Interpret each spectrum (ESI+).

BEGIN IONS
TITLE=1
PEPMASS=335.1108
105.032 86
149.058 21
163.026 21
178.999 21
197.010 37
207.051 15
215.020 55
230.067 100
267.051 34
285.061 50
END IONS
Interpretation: Reads as metal adduct ion. Estimated probability 0.52. RT 223 s.

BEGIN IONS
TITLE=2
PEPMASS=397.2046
70.065 14 C4H8N+
86.096 28 C5H12N+
113.069 3
116.070 100 C5H10NO2+
117.072 5
141.063 9
169.059 8 C7H9N2O3+
229.154 4
231.053 3
254.146 3
END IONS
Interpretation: Likely formula C18H28N4O6 ([M+H]+, ion C18H29N4O6+). Estimated probability 0.86. RT 181 s.
Possible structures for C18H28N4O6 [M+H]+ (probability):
0.14 CC(C)CC(NC(=O)CNC(=O)C1CCC(=O)N1)C(=O)N1CCCC1C(=O)O (in silico)
0.06 CCC(C)C(NC(=O)CNC(=O)C1CCC(=O)N1)C(=O)N1CCCC1C(=O)O (in silico)
0.80 other

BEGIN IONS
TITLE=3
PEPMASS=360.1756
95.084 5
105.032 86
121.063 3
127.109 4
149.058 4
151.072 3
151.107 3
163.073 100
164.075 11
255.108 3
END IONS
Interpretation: Ion formula C20H26NO5+; adduct and structure open. Much of the strong signal is not assigned to this ion. RT 262 s.

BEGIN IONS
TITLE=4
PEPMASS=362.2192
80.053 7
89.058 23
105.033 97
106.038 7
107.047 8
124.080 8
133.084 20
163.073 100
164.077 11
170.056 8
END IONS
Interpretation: Small ions: 89.058 C4H9O2+. Commonly read as 89.058 (polyethylene glycol unit), though other structures fit. No formula scored well. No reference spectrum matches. RT 216 s.

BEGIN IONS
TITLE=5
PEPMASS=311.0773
92.049 22 C6H6N+ (piece *c1ccc(N)cc1)
108.043 38
154.059 10 C6H8N3O2+ (piece *Nc1cc(OC)nc(OC)n1)
155.067 8
156.010 41
156.075 100 C6H10N3O2+ (piece *Nc1cc(OC)nc(OC)n1)
173.056 8 C6H9N2O4+
218.020 8
245.100 12 C12H13N4O2+
311.078 18 precursor
END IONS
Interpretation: Likely Sulfadimethoxine, COc1cc(NS(=O)(=O)c2ccc(N)cc2)nc(OC)n1 (C12H14N4O4S, [M+H]+). Likely class: Benzene and substituted derivatives. Estimated probability 0.79. RT 232 s.
Possible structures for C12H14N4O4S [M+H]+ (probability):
0.79 Sulfadimethoxine, COc1cc(NS(=O)(=O)c2ccc(N)cc2)nc(OC)n1
0.09 sulphamoprine, COc1cc(OC)nc(NS(=O)(=O)c2ccc(N)cc2)n1
0.05 Sulfadoxine, COc1ncnc(NS(=O)(=O)c2ccc(N)cc2)c1OC
0.07 other

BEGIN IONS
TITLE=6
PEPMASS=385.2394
70.065 25 C4H8N+
112.085 16 C5H10N3+
116.068 51
133.101 14 C10H13+
147.114 19 C6H15N2O2+
158.091 45 C6H12N3O2+
175.116 100
290.210 14
382.255 16
385.239 97
END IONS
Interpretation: Likely formula C18H32N4O5 ([M+H]+, ion C18H33N4O5+). This scan alone may not settle the call. Estimated probability 0.78. RT 245 s.

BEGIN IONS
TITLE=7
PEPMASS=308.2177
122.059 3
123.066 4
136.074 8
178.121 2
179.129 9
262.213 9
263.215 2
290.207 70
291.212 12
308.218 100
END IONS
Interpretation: Ion formula C18H30NO3+; adduct and structure open. This scan alone may not settle the call. RT 255 s.

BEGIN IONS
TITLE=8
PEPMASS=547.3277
89.059 59 C4H9O2+ (piece *CCOCCO)
133.085 62 C6H13O3+ (piece *CCOCCOCCO)
134.089 8
177.111 23 C8H17O4+ (piece *CCOCCOCCOCCO)
233.076 18
285.127 9
307.148 5
319.104 6
337.101 100 C9H21O13+
338.106 18
END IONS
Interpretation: Likely dodecaethylene glycol, OCCOCCOCCOCCOCCOCCOCCOCCOCCOCCOCCOCCO (C24H50O13, [M+H]+). Likely class: Organooxygen compounds. Estimated probability 0.76. RT 198 s.
Possible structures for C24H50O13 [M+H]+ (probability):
0.76 dodecaethylene glycol, OCCOCCOCCOCCOCCOCCOCCOCCOCCOCCOCCOCCO
0.24 other

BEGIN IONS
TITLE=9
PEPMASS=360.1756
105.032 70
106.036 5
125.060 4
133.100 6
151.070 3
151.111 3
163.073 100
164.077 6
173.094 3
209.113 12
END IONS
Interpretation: Best ion formula, uncertain: C20H26NO5+. This ion alone may not settle the call. Much of the strong signal is not assigned to this ion. RT 260 s.

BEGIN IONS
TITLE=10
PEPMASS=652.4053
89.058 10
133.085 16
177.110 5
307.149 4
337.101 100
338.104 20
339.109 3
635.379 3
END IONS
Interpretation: Best ion formula, uncertain: C28H62NO15+. RT 209 s.

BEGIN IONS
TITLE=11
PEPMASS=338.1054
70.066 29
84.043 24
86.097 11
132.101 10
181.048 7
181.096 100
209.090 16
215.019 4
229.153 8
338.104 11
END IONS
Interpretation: Small ions: 86.097 C5H12N+, 70.066 C4H8N+. Commonly read as 70.066 (proline immonium), though other structures fit. No formula scored well. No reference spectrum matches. RT 175 s.

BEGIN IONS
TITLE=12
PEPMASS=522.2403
213.121 71 C10H17N2O3+
246.110 34
264.121 90
271.113 36
295.141 33
325.152 23
343.162 100
344.165 22
438.201 36 C24H28N3O5+
486.220 65 C25H32N3O7+
END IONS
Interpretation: Likely formula C25H35N3O9 ([M+H]+, ion C25H36N3O9+). Estimated probability 0.90. RT 179 s.
Possible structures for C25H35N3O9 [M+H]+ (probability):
0.14 O=C(CNC(Cc1ccccc1)C(=O)N1CCCC1C(=O)N1CCCC1C(=O)O)C(O)C(O)C(O)CO (in silico)
0.04 O=C(O)C1CCCN1C(=O)C1CCCN1C(=O)C(Cc1ccccc1)NCC1(O)OC(CO)C(O)C1O (in silico)
0.82 other

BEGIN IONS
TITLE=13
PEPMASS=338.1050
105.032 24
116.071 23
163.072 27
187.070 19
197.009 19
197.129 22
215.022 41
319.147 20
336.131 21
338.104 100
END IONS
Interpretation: Best ion formula, uncertain: C18H18NaO5+. The selected precursor is its M+1 isotope peak. RT 194 s.

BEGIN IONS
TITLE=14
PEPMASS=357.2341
84.080 74 C5H10N+
105.032 87 C7H5O+
129.100 29 C6H13N2O+
130.085 70 C6H12NO2+
133.099 17 C5H13N2O2+
147.112 58 C6H15N2O2+
149.057 15 C4H9N2O4+
163.073 100 C10H11O2+
193.118 16 C7H17N2O4+
357.237 14 precursor
END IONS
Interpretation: Likely formula C18H32N2O5 ([M+H]+, ion C18H33N2O5+). Estimated probability 0.70. RT 241 s.

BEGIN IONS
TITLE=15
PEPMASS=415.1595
171.030 4
189.041 5 C7H9O6+
209.046 7 C10H9O5+
227.057 30 C10H11O6+
245.067 97 C10H13O7+
246.071 9
263.077 100 C10H15O8+
264.081 11
281.088 4 C10H17O9+
415.160 7 precursor
END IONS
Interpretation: Best ion formula, uncertain: C19H27O10+. Possibly formed in the source. Estimated probability 0.60. RT 213 s.

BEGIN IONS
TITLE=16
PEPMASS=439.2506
72.081 18 C4H10N+
86.096 19 C5H12N+
105.031 12 C2H5N2O3+
116.069 100
197.128 46 C10H17N2O2+
198.126 10 C14H16N+
215.137 23 C10H19N2O3+
233.075 12 C8H13N2O6+
263.077 12
308.104 11
END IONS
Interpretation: Likely formula C21H34N4O6 ([M+H]+, ion C21H35N4O6+). This scan alone may not settle the call. Estimated probability 0.78. RT 206 s.

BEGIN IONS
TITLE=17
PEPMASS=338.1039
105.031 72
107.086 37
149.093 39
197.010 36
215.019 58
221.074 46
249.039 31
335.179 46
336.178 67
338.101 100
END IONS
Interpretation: Best ion formula, uncertain: C18H18NaO5+. The selected precursor is its M+1 isotope peak. RT 229 s.

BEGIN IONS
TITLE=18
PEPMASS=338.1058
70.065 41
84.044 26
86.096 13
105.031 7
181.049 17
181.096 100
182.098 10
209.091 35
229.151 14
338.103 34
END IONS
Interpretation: Small ions: 86.096 C5H12N+, 70.065 C4H8N+. Commonly read as 70.065 (proline immonium), though other structures fit. No formula scored well. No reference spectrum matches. RT 173 s.

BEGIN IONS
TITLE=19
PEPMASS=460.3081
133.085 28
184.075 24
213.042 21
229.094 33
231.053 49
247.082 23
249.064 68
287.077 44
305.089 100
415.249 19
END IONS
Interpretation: Best ion formula, uncertain: C20H46NO10+. This scan alone may not settle the call. RT 180 s.

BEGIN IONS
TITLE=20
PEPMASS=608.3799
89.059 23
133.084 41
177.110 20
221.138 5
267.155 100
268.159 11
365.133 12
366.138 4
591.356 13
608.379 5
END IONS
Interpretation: Ion formula C26H58NO14+; adduct and structure open. Much of the strong signal is not assigned to this ion. RT 204 s.

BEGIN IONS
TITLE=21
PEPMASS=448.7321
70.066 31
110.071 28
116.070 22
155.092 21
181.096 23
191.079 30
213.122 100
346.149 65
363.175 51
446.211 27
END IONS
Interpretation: Small ions: 116.070 C5H10NO2+, 70.066 C4H8N+. Commonly read as 70.066 (proline immonium), though other structures fit. No formula scored well. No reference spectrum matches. RT 175 s.

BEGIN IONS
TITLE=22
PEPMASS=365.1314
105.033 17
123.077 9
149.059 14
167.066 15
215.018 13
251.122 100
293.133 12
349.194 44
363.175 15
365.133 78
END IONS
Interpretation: Best ion formula, uncertain: C20H22NaO5+. This scan alone may not settle the call. RT 229 s.

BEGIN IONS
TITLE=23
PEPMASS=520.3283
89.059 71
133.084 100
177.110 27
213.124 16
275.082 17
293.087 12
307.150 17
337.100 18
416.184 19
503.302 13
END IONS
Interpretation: Ion formula C22H50NO12+; adduct and structure open. This scan alone may not settle the call. Much of the strong signal is not assigned to this ion. RT 195 s.

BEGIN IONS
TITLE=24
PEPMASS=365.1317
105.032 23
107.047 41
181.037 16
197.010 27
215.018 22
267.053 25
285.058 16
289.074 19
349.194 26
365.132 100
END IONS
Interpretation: Best ion formula, uncertain: C20H22NaO5+. This scan alone may not settle the call. RT 221 s.

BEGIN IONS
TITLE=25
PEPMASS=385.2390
112.085 18 C5H10N3+
116.068 33
130.096 12 C5H12N3O+
147.115 13 C6H15N2O2+
158.091 23 C6H12N3O2+
175.116 94
193.120 14
210.147 16
308.183 19 C17H26NO4+
385.239 100
END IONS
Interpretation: Likely formula C18H32N4O5 ([M+H]+, ion C18H33N4O5+). Estimated probability 0.97. RT 252 s.

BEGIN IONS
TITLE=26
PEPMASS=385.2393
70.065 14 C4H8N+
112.085 18 C5H10N3+
115.086 10 C5H11N2O+
116.069 37
130.096 11 C5H12N3O+
147.114 12 C6H15N2O2+
158.091 45 C6H12N3O2+
175.116 100
308.183 11 C17H26NO4+
385.240 93 precursor
END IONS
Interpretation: Likely formula C18H32N4O5 ([M+H]+, ion C18H33N4O5+). Estimated probability 0.97. RT 243 s.

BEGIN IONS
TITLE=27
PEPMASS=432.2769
87.044 4 C4H7O2+
89.059 95 C4H9O2+ (piece *CCOCCO)
90.062 5
133.085 100 C6H13O3+ (piece *CCOCCOCCO)
134.088 6
177.111 32 C8H17O4+ (piece *CCOCCOCCOCCO)
221.137 6 C10H21O5+ (piece *CCOCCOCCOCCOCCO)
231.052 8
249.062 8
415.253 13 C18H39O10+
END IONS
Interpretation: Likely Nonaethylene glycol, OCCOCCOCCOCCOCCOCCOCCOCCOCCO (C18H38O10, [M+NH4]+). Likely class: Organooxygen compounds. Estimated probability 0.86. RT 180 s.
Possible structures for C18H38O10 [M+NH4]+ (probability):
0.86 Nonaethylene glycol, OCCOCCOCCOCCOCCOCCOCCOCCOCCO
0.14 other

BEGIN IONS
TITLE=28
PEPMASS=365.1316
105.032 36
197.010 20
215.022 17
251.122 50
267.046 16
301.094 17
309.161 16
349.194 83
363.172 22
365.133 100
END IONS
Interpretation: Best ion formula, uncertain: C20H22NaO5+. This scan alone may not settle the call. RT 227 s.

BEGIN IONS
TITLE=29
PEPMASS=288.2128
85.028 100 C4H5O2+
86.031 4
127.109 4
129.076 2
144.100 16 C7H14NO2+
145.122 2
229.141 9 C12H21O4+
288.213 20 precursor
END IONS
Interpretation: Best ion formula, uncertain: C15H30NO4+. This scan alone may not settle the call. Estimated probability 0.81. RT 252 s.

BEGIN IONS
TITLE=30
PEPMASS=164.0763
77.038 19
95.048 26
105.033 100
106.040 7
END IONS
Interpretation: Ion formula C10H11O2+; adduct and structure open. The selected precursor is its M+1 isotope peak. Estimated probability 0.92. RT 266 s.

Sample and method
Organism: Homo sapiens
Acquired on: maXis
Preparation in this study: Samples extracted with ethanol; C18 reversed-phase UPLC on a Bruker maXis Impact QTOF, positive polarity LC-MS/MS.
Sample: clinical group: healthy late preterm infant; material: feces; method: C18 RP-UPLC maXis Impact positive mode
